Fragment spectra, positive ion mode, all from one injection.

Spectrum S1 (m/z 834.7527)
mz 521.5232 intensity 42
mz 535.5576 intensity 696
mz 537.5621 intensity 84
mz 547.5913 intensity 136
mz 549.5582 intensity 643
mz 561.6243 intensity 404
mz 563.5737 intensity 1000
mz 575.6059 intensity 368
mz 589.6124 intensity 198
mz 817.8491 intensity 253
Composition C52H100NO6+; not identified further. This scan alone may not settle the call. Eluted at 27.5 min.

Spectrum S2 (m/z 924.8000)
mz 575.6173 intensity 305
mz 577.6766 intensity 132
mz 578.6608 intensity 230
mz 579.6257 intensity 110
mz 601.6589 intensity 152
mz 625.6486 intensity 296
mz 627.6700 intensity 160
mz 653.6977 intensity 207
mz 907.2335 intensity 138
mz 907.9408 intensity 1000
Composition C59H106NO6+; not identified further. Eluted at 27.5 min.

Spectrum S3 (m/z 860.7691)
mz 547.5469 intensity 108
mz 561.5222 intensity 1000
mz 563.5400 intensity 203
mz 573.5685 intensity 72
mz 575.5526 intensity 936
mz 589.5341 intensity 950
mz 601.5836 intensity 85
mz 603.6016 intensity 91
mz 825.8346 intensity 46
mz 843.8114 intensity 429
Best ion formula, uncertain: C54H102NO6+. This scan alone may not settle the call. Eluted at 27.5 min.

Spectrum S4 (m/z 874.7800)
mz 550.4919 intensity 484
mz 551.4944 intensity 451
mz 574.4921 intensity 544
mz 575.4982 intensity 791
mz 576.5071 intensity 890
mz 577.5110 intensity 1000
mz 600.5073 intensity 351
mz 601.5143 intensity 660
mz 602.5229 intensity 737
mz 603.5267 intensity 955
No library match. Formula: undetermined. Eluted at 27.5 min.

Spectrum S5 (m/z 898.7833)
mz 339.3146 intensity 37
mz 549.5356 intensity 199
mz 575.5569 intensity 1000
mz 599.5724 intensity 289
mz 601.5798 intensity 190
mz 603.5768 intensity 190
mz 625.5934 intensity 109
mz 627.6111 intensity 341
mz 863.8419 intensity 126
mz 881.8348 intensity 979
Best ion formula, uncertain: C57H104NO6+. This scan alone may not settle the call. Eluted at 27.6 min.

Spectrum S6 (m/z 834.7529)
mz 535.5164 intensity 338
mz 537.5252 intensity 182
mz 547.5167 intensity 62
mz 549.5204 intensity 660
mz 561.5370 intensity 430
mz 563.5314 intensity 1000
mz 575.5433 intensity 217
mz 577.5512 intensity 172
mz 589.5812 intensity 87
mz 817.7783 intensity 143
Best ion formula, uncertain: C52H100NO6+. This scan alone may not settle the call. Eluted at 27.6 min.

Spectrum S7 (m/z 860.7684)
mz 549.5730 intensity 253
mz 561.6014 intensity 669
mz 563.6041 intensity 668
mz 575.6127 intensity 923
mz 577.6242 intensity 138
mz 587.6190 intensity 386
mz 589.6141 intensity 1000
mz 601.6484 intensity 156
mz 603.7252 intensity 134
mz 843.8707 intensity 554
Best ion formula, uncertain: C54H102NO6+. Eluted at 27.6 min.

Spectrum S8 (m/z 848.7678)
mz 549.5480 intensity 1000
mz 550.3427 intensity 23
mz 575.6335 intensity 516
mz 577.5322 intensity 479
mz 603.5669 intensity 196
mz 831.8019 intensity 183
Composition C53H102NO6+; not identified further. This scan alone may not settle the call. Eluted at 27.7 min.

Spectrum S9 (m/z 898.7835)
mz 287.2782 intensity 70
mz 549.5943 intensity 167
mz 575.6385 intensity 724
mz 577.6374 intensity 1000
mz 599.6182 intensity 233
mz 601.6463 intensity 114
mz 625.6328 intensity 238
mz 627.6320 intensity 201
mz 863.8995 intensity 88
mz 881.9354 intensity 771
Best ion formula, uncertain: C57H104NO6+. Eluted at 27.7 min.

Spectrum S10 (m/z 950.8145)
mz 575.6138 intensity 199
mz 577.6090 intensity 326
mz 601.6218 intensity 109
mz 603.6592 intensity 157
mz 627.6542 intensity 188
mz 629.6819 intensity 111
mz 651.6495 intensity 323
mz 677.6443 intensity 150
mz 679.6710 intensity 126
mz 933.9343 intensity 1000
Best ion formula, uncertain: C61H108NO6+. Eluted at 27.7 min.

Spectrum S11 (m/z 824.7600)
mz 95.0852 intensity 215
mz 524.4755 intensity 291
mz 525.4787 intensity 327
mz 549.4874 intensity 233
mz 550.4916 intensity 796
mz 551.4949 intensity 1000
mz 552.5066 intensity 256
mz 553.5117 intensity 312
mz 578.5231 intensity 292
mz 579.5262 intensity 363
Best ion formula, uncertain: C51H100NO6+. What was isolated is the M+2 isotope of that ion. Eluted at 27.7 min.

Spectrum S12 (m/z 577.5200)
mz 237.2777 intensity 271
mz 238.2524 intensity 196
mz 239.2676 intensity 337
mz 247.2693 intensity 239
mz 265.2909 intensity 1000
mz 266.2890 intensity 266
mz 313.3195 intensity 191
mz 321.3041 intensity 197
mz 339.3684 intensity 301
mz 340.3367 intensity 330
Best ion formula, uncertain: C37H69O4+. This scan alone may not settle the call. Eluted at 27.8 min.

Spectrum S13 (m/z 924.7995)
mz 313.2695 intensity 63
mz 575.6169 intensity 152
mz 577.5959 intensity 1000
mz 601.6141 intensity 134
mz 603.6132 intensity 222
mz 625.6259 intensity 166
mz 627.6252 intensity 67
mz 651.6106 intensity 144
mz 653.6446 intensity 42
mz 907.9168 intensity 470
Composition C59H106NO6+; not identified further. This scan alone may not settle the call. Eluted at 27.8 min.

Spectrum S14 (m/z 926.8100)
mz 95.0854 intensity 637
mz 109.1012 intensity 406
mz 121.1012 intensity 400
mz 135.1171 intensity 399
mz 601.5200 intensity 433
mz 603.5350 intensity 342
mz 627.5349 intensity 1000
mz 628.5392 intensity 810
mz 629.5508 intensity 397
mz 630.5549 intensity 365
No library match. Formula: undetermined. Small ions: 135.1171 C10H15+, 121.1012 C9H13+, 109.1012 C8H13+, 95.0854 C7H11+. Eluted at 27.8 min.

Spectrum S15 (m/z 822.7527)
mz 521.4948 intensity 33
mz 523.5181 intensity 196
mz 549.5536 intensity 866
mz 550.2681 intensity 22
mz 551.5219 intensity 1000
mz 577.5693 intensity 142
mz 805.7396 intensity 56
Best ion formula, uncertain: C51H100NO6+. This scan alone may not settle the call. Eluted at 27.9 min.

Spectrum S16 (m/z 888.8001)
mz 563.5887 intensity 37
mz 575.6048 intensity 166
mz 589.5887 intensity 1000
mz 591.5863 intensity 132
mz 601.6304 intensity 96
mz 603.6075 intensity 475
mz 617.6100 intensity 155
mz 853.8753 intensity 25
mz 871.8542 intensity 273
Composition C56H106NO6+; not identified further. This scan alone may not settle the call. Eluted at 27.9 min.

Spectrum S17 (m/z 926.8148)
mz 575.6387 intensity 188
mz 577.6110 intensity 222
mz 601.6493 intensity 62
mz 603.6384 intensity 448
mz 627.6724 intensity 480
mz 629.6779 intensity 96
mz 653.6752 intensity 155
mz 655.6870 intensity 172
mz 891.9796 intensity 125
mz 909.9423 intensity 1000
Best ion formula, uncertain: C59H108NO6+. Eluted at 28.0 min.

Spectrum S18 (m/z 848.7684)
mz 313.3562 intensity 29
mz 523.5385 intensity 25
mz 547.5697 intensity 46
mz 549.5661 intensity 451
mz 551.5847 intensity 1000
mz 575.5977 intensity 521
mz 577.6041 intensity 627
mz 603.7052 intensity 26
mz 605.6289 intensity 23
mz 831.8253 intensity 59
Composition C53H102NO6+; not identified further. This scan alone may not settle the call. Eluted at 28.0 min.

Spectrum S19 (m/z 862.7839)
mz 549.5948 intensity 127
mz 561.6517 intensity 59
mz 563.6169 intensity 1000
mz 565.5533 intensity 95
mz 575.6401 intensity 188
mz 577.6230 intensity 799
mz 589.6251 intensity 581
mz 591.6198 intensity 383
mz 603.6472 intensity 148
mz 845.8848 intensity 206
Best ion formula, uncertain: C54H104NO6+. Eluted at 28.0 min.

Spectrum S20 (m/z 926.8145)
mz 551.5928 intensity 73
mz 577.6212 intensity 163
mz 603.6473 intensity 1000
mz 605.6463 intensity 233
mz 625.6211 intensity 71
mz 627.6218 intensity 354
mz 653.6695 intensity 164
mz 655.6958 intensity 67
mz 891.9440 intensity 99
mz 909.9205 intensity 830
Best ion formula, uncertain: C59H108NO6+. Eluted at 28.1 min.

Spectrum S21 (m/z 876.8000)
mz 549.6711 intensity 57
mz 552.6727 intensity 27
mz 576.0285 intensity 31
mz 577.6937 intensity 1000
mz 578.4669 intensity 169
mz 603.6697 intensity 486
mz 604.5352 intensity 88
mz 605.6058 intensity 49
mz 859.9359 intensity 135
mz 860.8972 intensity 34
Best ion formula, uncertain: C55H106NO6+. Eluted at 28.1 min.

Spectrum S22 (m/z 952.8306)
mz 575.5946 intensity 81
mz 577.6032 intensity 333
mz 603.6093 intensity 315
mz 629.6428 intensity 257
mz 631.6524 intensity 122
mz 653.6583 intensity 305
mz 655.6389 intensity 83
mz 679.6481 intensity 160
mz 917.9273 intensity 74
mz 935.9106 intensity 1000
Best ion formula, uncertain: C61H110NO6+. Eluted at 28.2 min.

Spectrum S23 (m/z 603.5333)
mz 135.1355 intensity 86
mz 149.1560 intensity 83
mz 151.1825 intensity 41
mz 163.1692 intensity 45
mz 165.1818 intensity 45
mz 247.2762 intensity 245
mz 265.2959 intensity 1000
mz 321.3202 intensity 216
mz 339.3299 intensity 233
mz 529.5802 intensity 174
Best ion formula, uncertain: C39H71O4+. This scan alone may not settle the call. Some main peaks are unassigned, so the spectrum may be mixed. Eluted at 28.2 min.

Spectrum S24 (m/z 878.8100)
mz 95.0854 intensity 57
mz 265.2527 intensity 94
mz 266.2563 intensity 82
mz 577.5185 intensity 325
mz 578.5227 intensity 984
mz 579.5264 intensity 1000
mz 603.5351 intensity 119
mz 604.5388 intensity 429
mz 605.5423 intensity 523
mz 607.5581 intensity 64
Best ion formula, uncertain: C55H106NO6+. What was isolated is the M+2 isotope of that ion. Eluted at 28.2 min.

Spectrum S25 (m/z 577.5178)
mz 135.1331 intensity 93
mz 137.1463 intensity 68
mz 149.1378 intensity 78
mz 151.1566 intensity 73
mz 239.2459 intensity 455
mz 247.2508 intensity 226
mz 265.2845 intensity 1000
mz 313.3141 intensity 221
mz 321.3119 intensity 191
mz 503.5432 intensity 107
Best ion formula, uncertain: C37H69O4+. Some main peaks are unassigned, so the spectrum may be mixed. Eluted at 28.2 min.

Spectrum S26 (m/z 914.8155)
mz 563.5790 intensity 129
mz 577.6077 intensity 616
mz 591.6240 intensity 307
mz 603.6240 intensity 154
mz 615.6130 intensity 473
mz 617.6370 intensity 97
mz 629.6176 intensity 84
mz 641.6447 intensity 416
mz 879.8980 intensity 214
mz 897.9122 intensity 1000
Best ion formula, uncertain: C58H108NO6+. Eluted at 28.2 min.

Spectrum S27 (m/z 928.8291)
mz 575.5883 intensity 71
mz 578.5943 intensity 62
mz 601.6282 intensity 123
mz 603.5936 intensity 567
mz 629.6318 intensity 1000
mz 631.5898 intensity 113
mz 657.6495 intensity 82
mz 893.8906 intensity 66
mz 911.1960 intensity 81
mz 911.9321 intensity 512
Best ion formula, uncertain: C59H110NO6+. This scan alone may not settle the call. Eluted at 28.2 min.

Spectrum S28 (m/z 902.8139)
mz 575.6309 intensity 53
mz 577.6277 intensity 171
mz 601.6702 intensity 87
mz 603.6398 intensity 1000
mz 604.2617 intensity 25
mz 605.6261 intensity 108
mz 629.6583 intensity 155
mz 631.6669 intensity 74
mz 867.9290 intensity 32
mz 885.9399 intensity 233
Best ion formula, uncertain: C57H108NO6+. Eluted at 28.3 min.

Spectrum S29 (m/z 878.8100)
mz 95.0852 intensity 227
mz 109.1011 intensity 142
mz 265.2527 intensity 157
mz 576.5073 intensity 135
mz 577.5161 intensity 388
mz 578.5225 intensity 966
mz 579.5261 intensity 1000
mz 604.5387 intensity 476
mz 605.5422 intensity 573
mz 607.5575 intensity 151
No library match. Formula: undetermined. Small ions: 109.1011 C8H13+, 95.0852 C7H11+. Eluted at 28.3 min.

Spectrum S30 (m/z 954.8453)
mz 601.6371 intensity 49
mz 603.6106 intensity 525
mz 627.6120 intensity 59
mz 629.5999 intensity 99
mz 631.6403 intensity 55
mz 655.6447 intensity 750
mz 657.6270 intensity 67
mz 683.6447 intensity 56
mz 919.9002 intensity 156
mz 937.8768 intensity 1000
Best ion formula, uncertain: C61H112NO6+. This scan alone may not settle the call. Eluted at 28.4 min.

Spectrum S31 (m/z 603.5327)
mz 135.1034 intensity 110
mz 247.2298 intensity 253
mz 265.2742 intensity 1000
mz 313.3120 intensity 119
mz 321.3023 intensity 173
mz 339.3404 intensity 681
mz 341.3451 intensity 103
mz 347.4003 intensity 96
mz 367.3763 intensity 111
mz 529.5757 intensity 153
Best ion formula, uncertain: C39H71O4+. This scan alone may not settle the call. Some main peaks are unassigned, so the spectrum may be mixed. Eluted at 28.4 min.

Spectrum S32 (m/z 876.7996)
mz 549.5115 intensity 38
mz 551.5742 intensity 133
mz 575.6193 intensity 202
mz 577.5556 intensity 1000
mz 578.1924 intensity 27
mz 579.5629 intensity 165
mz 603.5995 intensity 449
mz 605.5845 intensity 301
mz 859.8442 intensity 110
Best ion formula, uncertain: C55H106NO6+. This scan alone may not settle the call. Eluted at 28.4 min.

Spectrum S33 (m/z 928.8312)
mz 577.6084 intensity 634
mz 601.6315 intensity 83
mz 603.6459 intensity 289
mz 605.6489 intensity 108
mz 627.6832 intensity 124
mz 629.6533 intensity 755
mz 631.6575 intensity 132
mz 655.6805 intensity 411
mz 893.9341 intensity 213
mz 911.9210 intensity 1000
Best ion formula, uncertain: C59H110NO6+. Eluted at 28.4 min.

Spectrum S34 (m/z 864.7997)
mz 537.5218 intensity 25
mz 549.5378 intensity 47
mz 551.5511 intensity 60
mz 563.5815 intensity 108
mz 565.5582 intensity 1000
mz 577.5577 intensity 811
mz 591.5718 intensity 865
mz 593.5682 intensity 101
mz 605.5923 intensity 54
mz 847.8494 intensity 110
Best ion formula, uncertain: C54H106NO6+. This scan alone may not settle the call. Eluted at 28.4 min.

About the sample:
Species: Homo sapiens
Instrument: LTQ Orbitrap Velos
Method: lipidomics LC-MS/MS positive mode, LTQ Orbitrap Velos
Extract: chloroform/methanol lipid phase (MPLEx)
Material: hepatocarcinoma cell line cells
Time: 24 h
Treatment: mock infection (no virus)
Study: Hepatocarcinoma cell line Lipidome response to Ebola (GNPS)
